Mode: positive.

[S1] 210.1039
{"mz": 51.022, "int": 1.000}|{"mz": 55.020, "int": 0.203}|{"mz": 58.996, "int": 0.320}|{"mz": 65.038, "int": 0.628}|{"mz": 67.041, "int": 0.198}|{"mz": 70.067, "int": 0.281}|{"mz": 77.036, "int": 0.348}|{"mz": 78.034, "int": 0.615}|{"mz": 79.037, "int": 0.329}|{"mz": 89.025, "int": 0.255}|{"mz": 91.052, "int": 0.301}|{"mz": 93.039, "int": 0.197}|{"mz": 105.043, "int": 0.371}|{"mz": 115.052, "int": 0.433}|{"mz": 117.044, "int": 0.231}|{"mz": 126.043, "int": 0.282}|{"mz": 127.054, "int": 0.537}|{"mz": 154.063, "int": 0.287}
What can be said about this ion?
Small ions: 78.034 C5H4N+, 70.067 C4H8N+. Commonly read as 70.067 (proline immonium), though other structures fit. Tentative formulas, best first: C13H12N3+ (score 0.14, explains 56%); C12H17ClN+ (score 0.09, explains 40%). RT 61 s.

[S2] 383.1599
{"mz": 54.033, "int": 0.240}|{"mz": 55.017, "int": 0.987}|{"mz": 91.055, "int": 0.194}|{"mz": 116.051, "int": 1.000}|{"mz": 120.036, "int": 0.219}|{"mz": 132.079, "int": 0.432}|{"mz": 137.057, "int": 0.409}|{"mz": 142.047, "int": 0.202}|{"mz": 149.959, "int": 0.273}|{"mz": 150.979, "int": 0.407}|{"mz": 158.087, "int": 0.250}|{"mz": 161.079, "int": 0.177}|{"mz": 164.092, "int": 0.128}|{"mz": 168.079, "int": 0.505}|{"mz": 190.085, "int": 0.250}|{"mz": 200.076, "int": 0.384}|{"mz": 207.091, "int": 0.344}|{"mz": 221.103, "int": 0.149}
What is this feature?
Small ions: 91.055 C7H7+, 55.017 C3H3O+, 54.033 C3H4N+. Commonly read as 91.055 (benzyl or tropylium), though other structures fit. RT 91 s.

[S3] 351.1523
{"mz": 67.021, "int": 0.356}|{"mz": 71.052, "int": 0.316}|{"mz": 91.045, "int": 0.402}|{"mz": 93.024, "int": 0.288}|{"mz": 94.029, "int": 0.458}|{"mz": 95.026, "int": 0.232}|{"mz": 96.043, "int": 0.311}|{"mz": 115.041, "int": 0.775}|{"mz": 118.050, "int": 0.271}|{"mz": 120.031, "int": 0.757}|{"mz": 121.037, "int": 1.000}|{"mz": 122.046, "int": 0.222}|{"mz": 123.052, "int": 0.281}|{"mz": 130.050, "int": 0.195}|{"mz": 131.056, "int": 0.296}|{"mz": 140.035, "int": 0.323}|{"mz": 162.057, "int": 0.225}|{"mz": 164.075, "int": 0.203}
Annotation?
Small ions: 118.050 C4H8NO3+. RT 95 s.

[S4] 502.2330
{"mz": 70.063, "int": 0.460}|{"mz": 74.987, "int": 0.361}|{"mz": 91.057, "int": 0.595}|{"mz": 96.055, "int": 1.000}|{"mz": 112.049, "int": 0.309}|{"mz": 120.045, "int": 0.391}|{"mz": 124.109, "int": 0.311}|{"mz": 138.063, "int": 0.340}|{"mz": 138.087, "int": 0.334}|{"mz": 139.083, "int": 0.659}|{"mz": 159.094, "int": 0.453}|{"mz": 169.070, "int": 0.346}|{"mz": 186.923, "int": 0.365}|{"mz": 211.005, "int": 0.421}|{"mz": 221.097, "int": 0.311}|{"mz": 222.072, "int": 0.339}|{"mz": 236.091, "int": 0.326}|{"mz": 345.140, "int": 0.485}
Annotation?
Small ions: 112.049 C4H6N3O+, 70.063 C4H8N+. Commonly read as 70.063 (proline immonium), though other structures fit. RT 108 s.

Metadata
Source: Antarctic bacteria
Acquired on: Agilent QTOF
This injection: medium: M2
Title: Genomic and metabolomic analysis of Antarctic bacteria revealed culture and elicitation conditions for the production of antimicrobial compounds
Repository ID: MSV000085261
